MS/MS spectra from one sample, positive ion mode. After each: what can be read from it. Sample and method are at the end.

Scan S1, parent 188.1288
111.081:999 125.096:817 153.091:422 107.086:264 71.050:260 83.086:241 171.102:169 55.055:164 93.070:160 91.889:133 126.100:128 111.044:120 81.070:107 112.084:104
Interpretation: Precursor loses NH3 to 171.102, H2O + NH3 to 153.091. Ion C9H18NO3+, likely [M+NH4]+ of C9H14O3; structure open. Confidence 0.90. RT 148 s.
Candidates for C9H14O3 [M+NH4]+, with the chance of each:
5-acetyl-4,4,5-trimethyloxolan-2-one, CC(=O)C1(C)OC(=O)CC1(C)C 6%
7-acetyl-7-methyloxepan-2-one, CC(=O)C1(C)CCCCC(=O)O1 4%
other 90%

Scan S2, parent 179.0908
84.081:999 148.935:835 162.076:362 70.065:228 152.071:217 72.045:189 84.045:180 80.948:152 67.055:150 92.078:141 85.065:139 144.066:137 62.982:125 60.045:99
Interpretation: Tentative composition C6H12N4NaO+. This ion alone may not settle the call. RT 15 s.

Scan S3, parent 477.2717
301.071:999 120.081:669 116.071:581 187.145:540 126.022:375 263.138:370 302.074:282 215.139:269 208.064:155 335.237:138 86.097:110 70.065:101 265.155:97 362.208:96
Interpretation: Ion C24H37N4O6+, likely [M+H]+ of C24H36N4O6; structure open. This scan alone may not settle the call. Confidence 0.74. RT 187 s.
Candidates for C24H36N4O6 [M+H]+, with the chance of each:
CCC(C)C(NC(=O)C(N)C(C)O)C(=O)NC(Cc1ccccc1)C(=O)N1CCCC1C(=O)O (in silico) 13%
other 87%

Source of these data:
Species: Mus musculus
Instrument: Q Exactive
Treatment: mono-colonized with Bacteroides salanitronis
Material: feces
Project: Mono-Colonized GF Reporter Mice
Tags: Germ-free, Mouse
MassIVE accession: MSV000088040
